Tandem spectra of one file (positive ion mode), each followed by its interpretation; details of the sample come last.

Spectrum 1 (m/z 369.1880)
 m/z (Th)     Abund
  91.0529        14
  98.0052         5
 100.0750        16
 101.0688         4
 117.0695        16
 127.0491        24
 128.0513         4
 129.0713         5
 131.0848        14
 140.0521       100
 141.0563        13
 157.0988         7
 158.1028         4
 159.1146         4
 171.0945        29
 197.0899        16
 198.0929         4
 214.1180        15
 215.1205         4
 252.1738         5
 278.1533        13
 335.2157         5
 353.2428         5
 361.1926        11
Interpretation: By mass alone: 131.0848 C10H11+, 127.0491 C5H7N2O2+, 117.0695 C9H9+. No confident formula. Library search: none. It comes off at 5.0 min.

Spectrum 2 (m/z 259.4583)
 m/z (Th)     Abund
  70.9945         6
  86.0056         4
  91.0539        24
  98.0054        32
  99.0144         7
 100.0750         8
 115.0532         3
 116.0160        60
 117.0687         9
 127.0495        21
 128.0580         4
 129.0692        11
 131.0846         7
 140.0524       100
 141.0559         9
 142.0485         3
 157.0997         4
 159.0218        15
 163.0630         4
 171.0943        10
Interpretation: No confident formula. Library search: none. It comes off at 5.2 min.

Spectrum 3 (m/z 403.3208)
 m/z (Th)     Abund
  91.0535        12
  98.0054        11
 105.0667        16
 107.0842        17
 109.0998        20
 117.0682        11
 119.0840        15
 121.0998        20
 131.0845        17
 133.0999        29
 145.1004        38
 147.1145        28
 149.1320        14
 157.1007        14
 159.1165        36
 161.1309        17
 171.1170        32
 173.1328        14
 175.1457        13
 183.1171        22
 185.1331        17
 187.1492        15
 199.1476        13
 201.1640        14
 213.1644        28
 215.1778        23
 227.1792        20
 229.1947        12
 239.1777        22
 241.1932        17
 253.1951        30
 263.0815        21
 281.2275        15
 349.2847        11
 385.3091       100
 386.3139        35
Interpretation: Ion C26H43O3+, likely [M+H-2H2O]+ of C26H46O5; structure open. Likely class: Steroids and steroid derivatives. (p = 0.89). It comes off at 5.1 min.
Candidates for C26H46O5 [M+H-2H2O]+, with the chance of each: CC(CCC(O)CCO)C1CCC2C3C(O)CC4CC(O)CCC4(C)C3CC(O)C12C 9%; CC(CCCC(O)CO)C1CCC2C3C(O)CC4CC(O)CCC4(C)C3CC(O)C12C (in silico) 8%; CC(O)C(O)CCC(C)C1CCC2C3C(O)CC4CC(O)CCC4(C)C3CC(O)C12C 7%; CC(CC(O)CCCO)C1CCC2C3C(O)CC4CC(O)CCC4(C)C3CC(O)C12C 5%; something else 71%
Peak formulas, by exact mass: m/z 385.3091 C26H41O2+ (H2O lost); m/z 241.1932 C18H25+; m/z 229.1947 C17H25+; m/z 227.1792 C17H23+; m/z 215.1778 C16H23+; m/z 201.1640 C15H21+; m/z 199.1476 C15H19+; m/z 173.1328 C13H17+; m/z 171.1170 C13H15+; m/z 161.1309 C12H17+; m/z 159.1165 C12H15+; m/z 157.1007 C12H13+; m/z 149.1320 C11H17+; m/z 145.1004 C11H13+; m/z 133.0999 C10H13+; m/z 131.0845 C10H11+; m/z 121.0998 C9H13+; m/z 109.0998 C8H13+; m/z 107.0842 C8H11+; m/z 91.0535 C7H7+

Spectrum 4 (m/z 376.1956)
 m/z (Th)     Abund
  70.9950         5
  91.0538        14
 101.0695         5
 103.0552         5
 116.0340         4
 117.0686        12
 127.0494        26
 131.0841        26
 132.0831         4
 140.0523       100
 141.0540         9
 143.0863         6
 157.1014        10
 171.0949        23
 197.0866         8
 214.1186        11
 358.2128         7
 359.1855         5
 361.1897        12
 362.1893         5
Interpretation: By mass alone: 157.1014 C12H13+, 127.0494 C5H7N2O2+, 117.0686 C9H9+, 91.0538 C7H7+. No confident formula. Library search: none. It comes off at 4.9 min.

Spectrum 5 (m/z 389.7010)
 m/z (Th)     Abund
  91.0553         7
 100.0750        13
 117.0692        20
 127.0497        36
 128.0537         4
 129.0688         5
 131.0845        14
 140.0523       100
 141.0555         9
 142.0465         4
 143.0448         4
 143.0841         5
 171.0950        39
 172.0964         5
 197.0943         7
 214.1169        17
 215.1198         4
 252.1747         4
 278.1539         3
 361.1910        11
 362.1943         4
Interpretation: By mass alone: 131.0845 C10H11+, 129.0688 C10H9+, 127.0497 C5H7N2O2+, 117.0692 C9H9+. No confident formula. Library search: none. It comes off at 4.9 min.

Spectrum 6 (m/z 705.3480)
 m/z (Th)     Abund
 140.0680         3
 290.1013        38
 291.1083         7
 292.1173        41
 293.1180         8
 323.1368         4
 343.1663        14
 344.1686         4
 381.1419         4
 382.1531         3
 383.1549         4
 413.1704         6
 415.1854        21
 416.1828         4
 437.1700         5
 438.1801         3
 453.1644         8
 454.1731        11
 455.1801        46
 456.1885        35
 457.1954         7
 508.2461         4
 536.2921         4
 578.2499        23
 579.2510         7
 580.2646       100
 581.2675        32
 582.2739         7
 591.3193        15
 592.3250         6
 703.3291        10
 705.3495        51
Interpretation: Ion formula probably C38H49N4O9+. Another ion of the same compound would help confirm this. (p = 0.59). It comes off at 4.9 min.
Peak formulas, by exact mass: m/z 705.3495 C38H49N4O9+ precursor; m/z 591.3193 C35H45NO7+•; m/z 457.1954 C24H29N2O7+; m/z 456.1885 C27H26N3O4+; m/z 455.1801 C24H27N2O7+; m/z 454.1731 C27H24N3O4+; m/z 453.1644 C24H25N2O7+; m/z 437.1700 C24H25N2O6+; m/z 416.1828 C26H26NO4+; m/z 415.1854 C22H27N2O6+; m/z 413.1704 C22H25N2O6+; m/z 381.1419 C21H21N2O5+; m/z 292.1173 C15H18NO5+; m/z 291.1083 C13H15N4O4+; m/z 290.1013 C15H16NO5+

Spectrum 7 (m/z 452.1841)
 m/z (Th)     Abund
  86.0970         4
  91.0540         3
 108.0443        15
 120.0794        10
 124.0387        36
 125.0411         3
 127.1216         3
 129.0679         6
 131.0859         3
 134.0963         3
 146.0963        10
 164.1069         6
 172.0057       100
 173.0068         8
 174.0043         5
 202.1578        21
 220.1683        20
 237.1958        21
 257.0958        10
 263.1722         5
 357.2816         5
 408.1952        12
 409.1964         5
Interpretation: Ion formula probably C21H30N3O6S+. Likely class: Benzene and substituted derivatives. (p = 0.67). It comes off at 4.9 min.
Peak formulas, by exact mass: m/z 408.1952 C20H30N3O4S+ (CO2 lost); m/z 257.0958 C19H13O+; m/z 237.1958 C14H25N2O+; m/z 220.1683 C14H22NO+; m/z 202.1578 C14H20N+; m/z 172.0057 C6H6NO3S+; m/z 164.1069 C10H14NO+; m/z 146.0963 C10H12N+; m/z 124.0387 C6H6NO2+; m/z 120.0794 C8H10N+; m/z 108.0443 C6H6NO+

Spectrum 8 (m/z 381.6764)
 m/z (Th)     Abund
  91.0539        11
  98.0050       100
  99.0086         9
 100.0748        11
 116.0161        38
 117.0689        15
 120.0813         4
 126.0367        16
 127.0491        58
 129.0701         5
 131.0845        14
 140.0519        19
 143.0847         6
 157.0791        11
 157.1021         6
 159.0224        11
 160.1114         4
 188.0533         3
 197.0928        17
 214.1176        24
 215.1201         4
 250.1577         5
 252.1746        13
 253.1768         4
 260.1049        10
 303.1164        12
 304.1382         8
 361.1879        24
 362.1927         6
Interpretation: By mass alone: 143.0847 C11H11+, 131.0845 C10H11+, 127.0491 C5H7N2O2+, 117.0689 C9H9+, 91.0539 C7H7+. No confident formula. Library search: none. It comes off at 5.0 min.

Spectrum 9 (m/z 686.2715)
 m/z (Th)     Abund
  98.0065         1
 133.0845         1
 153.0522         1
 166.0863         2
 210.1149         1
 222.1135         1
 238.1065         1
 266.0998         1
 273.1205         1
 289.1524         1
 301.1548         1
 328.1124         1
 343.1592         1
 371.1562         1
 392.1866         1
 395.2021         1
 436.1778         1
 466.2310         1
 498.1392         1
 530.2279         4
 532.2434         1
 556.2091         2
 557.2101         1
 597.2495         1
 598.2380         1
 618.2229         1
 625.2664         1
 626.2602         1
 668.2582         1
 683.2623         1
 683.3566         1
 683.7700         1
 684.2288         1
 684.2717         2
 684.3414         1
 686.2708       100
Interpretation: Ion formula probably C32H45N3NaO10S+. (p = 0.56). It comes off at 4.8 min.
Peak formulas, by exact mass: m/z 686.2708 C32H45N3NaO10S+ precursor; m/z 668.2582 C32H43N3NaO9S+ (H2O lost); m/z 626.2602 C31H43N2NaO8S+•; m/z 597.2495 C31H42NaO8S+ (CH3N3O2 lost); m/z 436.1778 C22H30NO6S+; m/z 343.1592 C13H27O10+; m/z 273.1205 C13H18N2NaO3+; m/z 238.1065 C12H16NO4+; m/z 222.1135 C15H14N2+•; m/z 210.1149 C8H20NO3S+; m/z 166.0863 C9H12NO2+; m/z 153.0522 C6H10NaO3+; m/z 133.0845 C6H13O3+

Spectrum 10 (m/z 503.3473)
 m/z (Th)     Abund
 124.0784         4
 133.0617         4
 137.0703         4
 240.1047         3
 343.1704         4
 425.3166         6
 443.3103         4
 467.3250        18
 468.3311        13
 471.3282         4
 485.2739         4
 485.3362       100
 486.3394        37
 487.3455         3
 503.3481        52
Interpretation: Mass differences fit H2O to 485.3362, 2 H2O to 467.3250. No confident formula. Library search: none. It comes off at 5.0 min.

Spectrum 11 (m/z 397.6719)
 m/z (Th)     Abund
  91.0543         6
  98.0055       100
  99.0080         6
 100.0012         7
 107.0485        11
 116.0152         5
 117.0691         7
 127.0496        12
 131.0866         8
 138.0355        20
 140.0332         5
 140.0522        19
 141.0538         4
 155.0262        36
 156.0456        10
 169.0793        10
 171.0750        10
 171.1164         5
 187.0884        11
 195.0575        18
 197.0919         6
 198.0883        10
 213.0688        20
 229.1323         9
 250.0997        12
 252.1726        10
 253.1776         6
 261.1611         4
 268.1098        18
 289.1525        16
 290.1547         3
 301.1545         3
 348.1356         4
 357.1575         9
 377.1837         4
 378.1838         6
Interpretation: By mass alone: 171.1164 C13H15+, 171.0750 C7H11N2O3+, 127.0496 C5H7N2O2+, 117.0691 C9H9+, 91.0543 C7H7+. No confident formula. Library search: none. It comes off at 5.0 min.

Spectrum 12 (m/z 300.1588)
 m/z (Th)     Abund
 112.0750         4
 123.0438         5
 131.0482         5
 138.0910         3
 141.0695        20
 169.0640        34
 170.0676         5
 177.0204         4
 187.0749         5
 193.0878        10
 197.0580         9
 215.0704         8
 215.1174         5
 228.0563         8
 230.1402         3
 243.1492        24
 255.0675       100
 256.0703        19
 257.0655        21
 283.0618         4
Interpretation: Ion formula probably C18H22NO3+. Some main peaks are unassigned, so the spectrum may be mixed. It comes off at 4.8 min.

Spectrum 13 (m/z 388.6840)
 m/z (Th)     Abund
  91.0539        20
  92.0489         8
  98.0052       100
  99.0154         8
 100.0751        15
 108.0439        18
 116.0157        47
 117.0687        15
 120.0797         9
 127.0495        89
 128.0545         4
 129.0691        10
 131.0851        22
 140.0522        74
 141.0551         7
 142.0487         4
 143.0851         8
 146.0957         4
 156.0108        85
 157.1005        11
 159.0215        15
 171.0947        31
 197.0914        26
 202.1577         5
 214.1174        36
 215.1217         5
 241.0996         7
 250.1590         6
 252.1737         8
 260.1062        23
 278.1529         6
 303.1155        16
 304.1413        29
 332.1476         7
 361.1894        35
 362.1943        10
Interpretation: By mass alone: 157.1005 C12H13+, 143.0851 C11H11+, 131.0851 C10H11+, 129.0691 C10H9+, 127.0495 C5H7N2O2+, 120.0797 C8H10N+, 117.0687 C9H9+, 92.0489 C6H6N+, 91.0539 C7H7+. Commonly read as 91.0539 (benzyl or tropylium), though other structures fit. No confident formula. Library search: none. It comes off at 5.2 min.

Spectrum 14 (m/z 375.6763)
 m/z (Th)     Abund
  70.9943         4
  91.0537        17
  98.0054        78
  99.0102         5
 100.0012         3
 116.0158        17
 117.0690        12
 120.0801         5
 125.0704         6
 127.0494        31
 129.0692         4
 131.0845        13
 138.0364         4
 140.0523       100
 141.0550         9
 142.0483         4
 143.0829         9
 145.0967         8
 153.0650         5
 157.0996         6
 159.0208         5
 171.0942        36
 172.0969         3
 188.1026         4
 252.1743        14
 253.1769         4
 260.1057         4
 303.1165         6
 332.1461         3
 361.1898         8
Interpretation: By mass alone: 145.0967 C6H13N2O2+, 131.0845 C10H11+, 127.0494 C5H7N2O2+, 120.0801 C8H10N+, 117.0690 C9H9+, 91.0537 C7H7+. Commonly read as 91.0537 (benzyl or tropylium), though other structures fit. No confident formula. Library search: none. It comes off at 5.1 min.

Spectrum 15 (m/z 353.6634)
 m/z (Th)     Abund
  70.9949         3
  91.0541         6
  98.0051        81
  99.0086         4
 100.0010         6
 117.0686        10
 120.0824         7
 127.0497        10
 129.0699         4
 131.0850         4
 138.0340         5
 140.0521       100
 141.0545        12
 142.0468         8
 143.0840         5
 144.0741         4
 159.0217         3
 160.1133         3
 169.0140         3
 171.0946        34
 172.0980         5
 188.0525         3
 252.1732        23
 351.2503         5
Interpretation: By mass alone: 127.0497 C5H7N2O2+, 117.0686 C9H9+, 91.0541 C7H7+. No confident formula. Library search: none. It comes off at 5.1 min.

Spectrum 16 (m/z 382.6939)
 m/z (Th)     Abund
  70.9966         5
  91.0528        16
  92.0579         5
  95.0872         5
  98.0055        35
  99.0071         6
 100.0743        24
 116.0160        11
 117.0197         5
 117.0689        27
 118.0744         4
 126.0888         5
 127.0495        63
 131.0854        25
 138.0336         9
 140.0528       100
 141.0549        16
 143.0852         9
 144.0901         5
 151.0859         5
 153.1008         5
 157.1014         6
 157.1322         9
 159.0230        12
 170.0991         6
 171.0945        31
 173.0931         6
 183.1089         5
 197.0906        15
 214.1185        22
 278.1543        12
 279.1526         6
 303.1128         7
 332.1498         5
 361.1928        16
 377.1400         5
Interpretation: By mass alone: 143.0852 C11H11+, 131.0854 C10H11+, 127.0495 C5H7N2O2+, 117.0689 C9H9+. No confident formula. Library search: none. It comes off at 4.9 min.

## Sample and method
Sample origin: Homo sapiens
Acquired on: maXis
Study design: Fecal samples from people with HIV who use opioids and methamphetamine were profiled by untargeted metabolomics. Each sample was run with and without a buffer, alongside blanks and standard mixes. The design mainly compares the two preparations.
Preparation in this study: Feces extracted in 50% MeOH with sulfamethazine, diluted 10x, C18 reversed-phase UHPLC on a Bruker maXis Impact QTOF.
Extract: 50% methanol
Method: C18 RP-UHPLC, Bruker maXis Impact
Material: feces
Treatment: no buffer
Clinical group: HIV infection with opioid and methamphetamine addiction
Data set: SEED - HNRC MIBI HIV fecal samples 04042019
